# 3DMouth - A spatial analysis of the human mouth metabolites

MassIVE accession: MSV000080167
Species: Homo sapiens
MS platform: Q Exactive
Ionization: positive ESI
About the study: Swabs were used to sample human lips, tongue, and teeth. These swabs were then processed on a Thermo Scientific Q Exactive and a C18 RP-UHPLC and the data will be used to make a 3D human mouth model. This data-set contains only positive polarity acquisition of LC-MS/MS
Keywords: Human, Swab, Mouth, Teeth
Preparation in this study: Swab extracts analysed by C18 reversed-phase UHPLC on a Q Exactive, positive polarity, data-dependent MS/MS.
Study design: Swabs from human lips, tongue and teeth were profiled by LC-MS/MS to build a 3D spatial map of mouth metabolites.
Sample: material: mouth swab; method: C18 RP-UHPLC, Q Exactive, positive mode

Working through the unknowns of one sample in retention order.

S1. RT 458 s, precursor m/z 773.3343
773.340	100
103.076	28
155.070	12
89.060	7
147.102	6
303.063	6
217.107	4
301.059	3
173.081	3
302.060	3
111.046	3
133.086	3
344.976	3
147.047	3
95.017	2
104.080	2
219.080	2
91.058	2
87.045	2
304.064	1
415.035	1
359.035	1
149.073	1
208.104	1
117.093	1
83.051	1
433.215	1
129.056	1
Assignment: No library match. No confident formula. Small ions: 89.060 C4H9O2+, 87.045 C4H7O2+.

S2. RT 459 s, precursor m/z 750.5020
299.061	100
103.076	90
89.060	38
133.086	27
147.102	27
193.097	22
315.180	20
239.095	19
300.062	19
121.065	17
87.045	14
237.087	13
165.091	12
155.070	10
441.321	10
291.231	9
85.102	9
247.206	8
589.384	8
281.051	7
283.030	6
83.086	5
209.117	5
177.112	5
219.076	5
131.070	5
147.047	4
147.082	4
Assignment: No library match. No confident formula. Small ions: 89.060 C4H9O2+, 87.045 C4H7O2+, 85.102 C6H13+, 83.086 C6H11+.

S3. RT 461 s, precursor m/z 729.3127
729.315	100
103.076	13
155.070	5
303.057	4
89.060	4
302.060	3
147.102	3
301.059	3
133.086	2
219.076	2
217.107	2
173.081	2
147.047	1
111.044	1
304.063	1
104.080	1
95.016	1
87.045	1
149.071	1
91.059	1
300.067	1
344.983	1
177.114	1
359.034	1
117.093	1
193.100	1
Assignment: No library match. No confident formula. Small ions: 89.060 C4H9O2+, 87.045 C4H7O2+.

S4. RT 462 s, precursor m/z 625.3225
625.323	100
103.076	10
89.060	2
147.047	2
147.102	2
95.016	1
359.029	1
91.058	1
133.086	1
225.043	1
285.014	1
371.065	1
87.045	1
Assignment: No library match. No confident formula. Small ions: 89.060 C4H9O2+, 87.045 C4H7O2+.

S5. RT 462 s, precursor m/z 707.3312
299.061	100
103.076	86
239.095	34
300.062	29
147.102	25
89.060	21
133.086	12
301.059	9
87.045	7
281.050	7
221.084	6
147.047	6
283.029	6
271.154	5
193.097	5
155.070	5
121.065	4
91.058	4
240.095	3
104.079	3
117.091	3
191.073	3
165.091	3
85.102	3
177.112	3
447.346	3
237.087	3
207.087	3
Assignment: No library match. No confident formula. Small ions: 89.060 C4H9O2+, 87.045 C4H7O2+.

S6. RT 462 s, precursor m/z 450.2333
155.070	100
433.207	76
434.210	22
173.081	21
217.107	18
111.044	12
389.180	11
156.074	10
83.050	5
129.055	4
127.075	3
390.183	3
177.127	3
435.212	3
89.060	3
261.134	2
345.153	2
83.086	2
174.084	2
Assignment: Likely 1,4,7,14,17,20-hexaoxacyclohexacosane-8,13,21,26-tetrone, O=C1CCCCC(=O)OCCOCCOC(=O)CCCCC(=O)OCCOCCO1 (C20H32O10, [M+NH4]+). Estimated probability 0.74.
Peaks:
  433.207 = C20H33O10+
  389.180 = C18H29O9+
  217.107 = C10H17O5+
  111.044 = C6H7O2+
  83.050 = C5H7O+
Ranked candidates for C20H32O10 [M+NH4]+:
  1,4,7,14,17,20-hexaoxacyclohexacosane-8,13,21,26-tetrone, O=C1CCCCC(=O)OCCOCCOC(=O)CCCCC(=O)OCCOCCO1: 74%
  other: 26%

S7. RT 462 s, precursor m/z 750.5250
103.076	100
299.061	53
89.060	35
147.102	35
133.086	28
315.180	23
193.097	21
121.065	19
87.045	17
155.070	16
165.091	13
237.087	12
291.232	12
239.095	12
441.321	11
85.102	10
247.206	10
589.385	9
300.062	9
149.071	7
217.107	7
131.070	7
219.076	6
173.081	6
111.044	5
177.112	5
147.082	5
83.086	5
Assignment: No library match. No confident formula. Small ions: 89.060 C4H9O2+, 87.045 C4H7O2+, 85.102 C6H13+, 83.086 C6H11+.

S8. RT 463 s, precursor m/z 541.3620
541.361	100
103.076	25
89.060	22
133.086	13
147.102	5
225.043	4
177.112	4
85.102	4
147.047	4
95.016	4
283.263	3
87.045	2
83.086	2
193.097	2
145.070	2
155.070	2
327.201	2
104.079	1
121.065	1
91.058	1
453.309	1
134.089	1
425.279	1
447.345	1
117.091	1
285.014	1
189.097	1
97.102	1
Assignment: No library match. No confident formula. Small ions: 121.065 C8H9O+, 89.060 C4H9O2+, 87.045 C4H7O2+, 85.102 C6H13+, 83.086 C6H11+.

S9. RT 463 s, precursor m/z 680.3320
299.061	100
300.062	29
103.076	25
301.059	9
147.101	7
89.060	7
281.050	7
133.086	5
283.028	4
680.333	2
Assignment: Reads as siloxane background ion. Estimated probability 0.95.

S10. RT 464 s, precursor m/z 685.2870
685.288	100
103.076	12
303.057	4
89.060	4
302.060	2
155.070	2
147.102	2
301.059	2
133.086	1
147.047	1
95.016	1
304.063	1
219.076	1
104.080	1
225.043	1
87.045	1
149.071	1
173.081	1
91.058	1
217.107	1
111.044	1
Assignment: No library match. No confident formula. Small ions: 89.060 C4H9O2+, 87.045 C4H7O2+.

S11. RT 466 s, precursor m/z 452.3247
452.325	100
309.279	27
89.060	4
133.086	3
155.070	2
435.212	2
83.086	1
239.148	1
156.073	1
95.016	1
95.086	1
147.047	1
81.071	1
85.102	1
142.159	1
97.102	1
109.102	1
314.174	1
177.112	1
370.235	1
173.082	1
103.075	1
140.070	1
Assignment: Likely formula C26H43N3O2 ([M+Na]+, ion C26H43N3NaO2+). Likely class: Benzene and substituted derivatives. Another ion of the same compound would help confirm this. Estimated probability 0.88.
Peaks:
  452.325 = C26H43N3NaO2+ (precursor)
  83.086 = C6H11+

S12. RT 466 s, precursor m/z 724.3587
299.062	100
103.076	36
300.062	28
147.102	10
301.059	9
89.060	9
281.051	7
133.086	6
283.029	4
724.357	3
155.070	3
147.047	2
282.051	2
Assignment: Reads as siloxane background ion. Estimated probability 0.95.

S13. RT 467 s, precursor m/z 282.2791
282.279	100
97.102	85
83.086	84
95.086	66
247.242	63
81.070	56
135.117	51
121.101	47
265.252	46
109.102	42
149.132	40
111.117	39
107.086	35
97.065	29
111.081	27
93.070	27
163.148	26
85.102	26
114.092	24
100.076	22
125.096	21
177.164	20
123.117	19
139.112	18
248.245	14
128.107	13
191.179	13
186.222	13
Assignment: Tentatively the lipid FA 18:1 amide (C18H35NO, [M+H]+). Estimated probability 0.52.
Peaks:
  282.279 = C18H36NO+ (precursor)
  265.252 = C18H33O+
  247.242 = C18H31+
  186.222 = C12H28N+
  149.132 = C11H17+
  139.112 = C9H15O+
  135.117 = C10H15+
  128.107 = C7H14NO+
  125.096 = C8H13O+
  123.117 = C9H15+
  121.101 = C9H13+
  114.092 = C6H12NO+
  111.117 = C8H15+
  111.081 = C7H11O+
  109.102 = C8H13+
  107.086 = C8H11+
  100.076 = C5H10NO+
  97.102 = C7H13+
  97.065 = C6H9O+
  95.086 = C7H11+
  93.070 = C7H9+
  85.102 = C6H13+
  83.086 = C6H11+
  81.070 = C6H9+

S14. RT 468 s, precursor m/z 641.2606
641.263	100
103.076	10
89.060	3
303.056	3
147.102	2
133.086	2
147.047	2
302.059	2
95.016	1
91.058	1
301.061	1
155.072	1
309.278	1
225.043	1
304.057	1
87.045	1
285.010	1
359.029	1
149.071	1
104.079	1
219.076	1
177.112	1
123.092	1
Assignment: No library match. No confident formula. Small ions: 123.092 C7H11N2+, 89.060 C4H9O2+, 87.045 C4H7O2+.

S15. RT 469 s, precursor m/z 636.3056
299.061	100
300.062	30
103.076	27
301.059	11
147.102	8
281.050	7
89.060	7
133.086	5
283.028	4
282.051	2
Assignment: Reads as siloxane background ion. Estimated probability 0.95.

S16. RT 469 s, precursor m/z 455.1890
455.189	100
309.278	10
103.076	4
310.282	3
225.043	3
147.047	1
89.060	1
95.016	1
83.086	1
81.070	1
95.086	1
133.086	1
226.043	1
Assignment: The ion is C20H32NaO10+. Another ion of the same compound would help confirm this.

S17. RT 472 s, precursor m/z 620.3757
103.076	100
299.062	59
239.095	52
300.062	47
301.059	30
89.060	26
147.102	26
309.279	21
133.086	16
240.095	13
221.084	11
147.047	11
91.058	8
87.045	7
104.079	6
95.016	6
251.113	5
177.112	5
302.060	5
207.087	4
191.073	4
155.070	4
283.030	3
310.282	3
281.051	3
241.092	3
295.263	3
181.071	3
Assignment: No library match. No confident formula. Small ions: 103.076 C5H11O2+, 89.060 C4H9O2+, 87.045 C4H7O2+.

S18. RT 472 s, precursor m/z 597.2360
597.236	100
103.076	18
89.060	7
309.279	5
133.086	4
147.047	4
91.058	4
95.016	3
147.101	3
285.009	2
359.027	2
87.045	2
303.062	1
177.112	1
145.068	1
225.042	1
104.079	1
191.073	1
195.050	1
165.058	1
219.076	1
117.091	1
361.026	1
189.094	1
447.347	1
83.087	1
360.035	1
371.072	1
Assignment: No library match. No confident formula. Small ions: 89.060 C4H9O2+, 87.045 C4H7O2+.

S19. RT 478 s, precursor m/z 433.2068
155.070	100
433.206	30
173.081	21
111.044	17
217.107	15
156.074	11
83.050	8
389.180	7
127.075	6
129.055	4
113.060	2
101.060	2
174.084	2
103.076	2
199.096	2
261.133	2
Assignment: [M+H]+ of C20H32O10; best candidate, uncertain: 1,4,7,14,17,20-hexaoxacyclohexacosane-8,13,21,26-tetrone, O=C1CCCCC(=O)OCCOCCOC(=O)CCCCC(=O)OCCOCCO1. Estimated probability 0.67.
Peaks:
  433.206 = C20H33O10+ (precursor)
  389.180 = C18H29O9+
  217.107 = C10H17O5+
  129.055 = C6H9O3+
  127.075 = C7H11O2+
  111.044 = C6H7O2+
  83.050 = C5H7O+
Ranked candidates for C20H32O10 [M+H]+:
  1,4,7,14,17,20-hexaoxacyclohexacosane-8,13,21,26-tetrone, O=C1CCCCC(=O)OCCOCCOC(=O)CCCCC(=O)OCCOCCO1: 67%
  other: 33%
